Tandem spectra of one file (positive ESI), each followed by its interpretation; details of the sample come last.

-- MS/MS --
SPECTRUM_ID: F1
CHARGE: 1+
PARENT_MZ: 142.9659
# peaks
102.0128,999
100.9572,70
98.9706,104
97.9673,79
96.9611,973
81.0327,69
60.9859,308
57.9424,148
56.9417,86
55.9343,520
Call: Best ion formula, uncertain: C3H5Cl2O2+. Some main peaks are unassigned, so the spectrum may be mixed. Retention 19.3 min.

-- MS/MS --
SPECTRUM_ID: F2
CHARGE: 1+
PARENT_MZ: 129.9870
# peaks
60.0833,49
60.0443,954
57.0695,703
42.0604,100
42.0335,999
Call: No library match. No confident formula. Retention 17.8 min.

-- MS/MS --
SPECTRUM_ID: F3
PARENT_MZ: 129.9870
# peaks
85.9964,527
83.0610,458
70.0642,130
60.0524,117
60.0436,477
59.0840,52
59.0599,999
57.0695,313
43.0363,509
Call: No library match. No confident formula. Losses from the precursor: CO2 to 85.9964. Retention 18.6 min.

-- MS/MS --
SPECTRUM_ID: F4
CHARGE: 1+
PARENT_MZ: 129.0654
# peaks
43.0169,651 = C2H3O+ (C3H6N2O lost)
42.5012,169
42.0327,999 = C2H4N+ (C3H5NO2 lost)
Call: Best ion formula, uncertain: C5H9N2O2+. Confidence 0.73. Retention 17.8 min.

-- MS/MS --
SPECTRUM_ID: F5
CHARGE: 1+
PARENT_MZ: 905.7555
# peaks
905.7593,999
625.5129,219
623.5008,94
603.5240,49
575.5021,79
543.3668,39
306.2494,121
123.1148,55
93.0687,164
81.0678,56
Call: Best ion formula, uncertain: C59H101O6+. Retention 18.1 min.

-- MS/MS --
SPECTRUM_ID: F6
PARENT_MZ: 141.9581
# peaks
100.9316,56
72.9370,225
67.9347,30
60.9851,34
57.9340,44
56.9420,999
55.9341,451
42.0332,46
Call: Reads as inorganic or metal-containing ion. Confidence 0.80. Retention 19.8 min.

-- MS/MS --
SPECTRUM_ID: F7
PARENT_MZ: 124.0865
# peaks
93.1766,158
80.0511,132
42.0650,38
42.0333,999 = C2H4N+ (C4H6N2 lost)
Call: Composition C6H10N3+; not identified further. Confidence 0.98. Retention 18.1 min.

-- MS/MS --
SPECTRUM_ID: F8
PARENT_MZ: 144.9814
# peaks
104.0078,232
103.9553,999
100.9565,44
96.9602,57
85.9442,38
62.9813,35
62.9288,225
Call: Reads as inorganic or metal-containing ion. Confidence 0.80. Retention 19.0 min.

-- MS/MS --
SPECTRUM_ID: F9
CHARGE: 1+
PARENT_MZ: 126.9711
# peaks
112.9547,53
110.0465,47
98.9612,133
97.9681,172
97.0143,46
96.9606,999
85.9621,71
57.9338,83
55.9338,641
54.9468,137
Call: Reads as inorganic or metal-containing ion. Confidence 0.80. Retention 19.4 min.

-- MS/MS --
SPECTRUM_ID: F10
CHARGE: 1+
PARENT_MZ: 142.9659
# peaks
102.0127,603
98.9695,138
97.9681,85
96.9604,999 = C2H3Cl2+ (CH2O2 lost)
88.0126,90
86.0377,46
60.9860,95
57.9415,103
55.9341,104
41.0369,62
Call: Tentatively Dalapon, CC(Cl)(Cl)C(=O)O or a related isomer (C3H4Cl2O2, [M+H]+). Class: Carboxylic acids and derivatives. Confidence 0.58. Retention 19.8 min.
Structure candidates for C3H4Cl2O2 [M+H]+, most likely first: Dalapon, CC(Cl)(Cl)C(=O)O (0.19); none of these (0.81)

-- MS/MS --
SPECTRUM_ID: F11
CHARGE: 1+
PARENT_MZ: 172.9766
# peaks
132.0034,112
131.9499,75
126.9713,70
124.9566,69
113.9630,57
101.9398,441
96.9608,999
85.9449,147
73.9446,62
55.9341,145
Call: Reads as inorganic or metal-containing ion. Confidence 0.80. Retention 19.1 min.

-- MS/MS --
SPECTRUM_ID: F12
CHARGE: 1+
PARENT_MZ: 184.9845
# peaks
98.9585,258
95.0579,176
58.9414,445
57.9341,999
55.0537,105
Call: Reads as inorganic or metal-containing ion. Confidence 0.80. Retention 18.8 min.

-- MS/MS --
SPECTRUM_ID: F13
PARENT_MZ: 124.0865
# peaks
42.0692,39
42.0333,999 = C2H4N+ (C4H6N2 lost)
Call: C6H10N3+; most likely C6H9N3 as [M+H]+. No structure assigned. This scan alone may not settle the call. Confidence 0.93. Retention 18.8 min.
Structure candidates for C6H9N3 [M+H]+, most likely first: 2,4,6-trimethyl-1,3,5-triazine, Cc1nc(C)nc(C)n1 (0.14); Cyanomethine, Cc1cc(N)nc(C)n1 (0.08); 2,5-dimethylpyrimidin-4-amine, Cc1ncc(C)c(N)n1 (0.03); none of these (0.75)

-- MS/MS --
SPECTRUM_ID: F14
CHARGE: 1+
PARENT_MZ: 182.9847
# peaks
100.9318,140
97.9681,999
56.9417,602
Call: Likely iron adduct ion: FeC5H7N2O2+. Confidence 0.81. Retention 18.9 min.

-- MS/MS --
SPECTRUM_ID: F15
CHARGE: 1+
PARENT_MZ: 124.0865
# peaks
83.0605,999 = C4H7N2+ (C2H3N lost)
65.0019,85
42.0329,849 = C2H4N+ (C4H6N2 lost)
Call: Composition C6H10N3+; not identified further. Confidence 0.98. Retention 18.6 min.

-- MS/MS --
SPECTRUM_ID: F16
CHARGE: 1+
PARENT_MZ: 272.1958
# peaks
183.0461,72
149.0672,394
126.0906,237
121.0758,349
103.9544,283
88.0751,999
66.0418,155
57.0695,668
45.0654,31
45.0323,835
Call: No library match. Formula candidates: C13H26N3O3+ (64% of fragment height). By mass alone: 88.0751 C4H10NO+, 57.0695 C4H9+, 45.0323 C2H5O+. Retention 18.6 min.

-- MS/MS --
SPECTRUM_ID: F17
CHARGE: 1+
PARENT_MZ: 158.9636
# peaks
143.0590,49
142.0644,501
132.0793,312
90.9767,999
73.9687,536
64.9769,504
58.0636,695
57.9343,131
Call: Reads as inorganic or metal-containing ion. This scan alone may not settle the call. Confidence 0.62. Retention 18.9 min.

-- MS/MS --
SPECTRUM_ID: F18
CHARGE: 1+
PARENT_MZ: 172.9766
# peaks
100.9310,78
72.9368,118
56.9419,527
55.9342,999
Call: Reads as inorganic or metal-containing ion. Confidence 0.80. Retention 19.6 min.

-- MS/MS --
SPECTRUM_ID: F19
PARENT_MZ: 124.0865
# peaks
117.8725,205
83.0600,466 = C4H7N2+ (C2H3N lost)
56.7641,92
42.0329,999 = C2H4N+ (C4H6N2 lost)
Call: Composition C6H10N3+; not identified further. Confidence 1.00. Retention 18.6 min.

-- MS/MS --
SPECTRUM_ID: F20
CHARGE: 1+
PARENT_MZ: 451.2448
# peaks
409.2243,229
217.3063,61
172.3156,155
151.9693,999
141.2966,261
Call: Best ion formula, uncertain: C26H36NaO5+. This scan alone may not settle the call. Some main peaks are unassigned, so the spectrum may be mixed. Retention 17.9 min.

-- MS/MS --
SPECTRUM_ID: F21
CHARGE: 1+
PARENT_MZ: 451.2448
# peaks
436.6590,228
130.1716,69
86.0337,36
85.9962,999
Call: Best ion formula, uncertain: C26H36NaO5+. Confidence 0.54. Retention 17.8 min.
Structure candidates for C26H36O5 [M+Na]+, most likely first: Dicirenone, CC(C)OC(=O)C1CC2=CC(=O)CCC2(C)C2CCC3(C)C(CCC34CCC(=O)O4)C12 (0.41); none of these (0.59)

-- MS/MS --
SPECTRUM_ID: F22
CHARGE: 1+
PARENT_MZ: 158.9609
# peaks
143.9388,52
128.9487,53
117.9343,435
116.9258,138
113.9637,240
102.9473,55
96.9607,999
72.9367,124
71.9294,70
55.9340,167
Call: Reads as inorganic or metal-containing ion. Confidence 0.80. Retention 19.9 min.

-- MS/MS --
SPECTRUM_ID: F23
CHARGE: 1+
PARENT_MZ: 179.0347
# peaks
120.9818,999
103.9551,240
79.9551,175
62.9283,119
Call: Reads as inorganic or metal-containing ion. Confidence 0.80. Retention 18.9 min.

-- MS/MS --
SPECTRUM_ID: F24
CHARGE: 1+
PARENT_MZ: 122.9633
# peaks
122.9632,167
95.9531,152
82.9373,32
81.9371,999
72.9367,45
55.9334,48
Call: Reads as inorganic or metal-containing ion. Confidence 0.80. Retention 19.0 min.

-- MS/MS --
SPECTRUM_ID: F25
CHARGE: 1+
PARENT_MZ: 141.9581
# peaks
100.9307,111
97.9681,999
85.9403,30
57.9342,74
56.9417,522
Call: Reads as inorganic or metal-containing ion. Confidence 0.80. Retention 18.9 min.

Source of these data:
Organism or sample type: Aspergillus section Flavi
Acquired on: Agilent Quadrupole Time-of-Flight LC/MS
Medium: Czapek yeast agar (CYA)
Time: 7 days
Extract: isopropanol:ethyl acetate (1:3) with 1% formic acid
Material: agar culture plugs
Study: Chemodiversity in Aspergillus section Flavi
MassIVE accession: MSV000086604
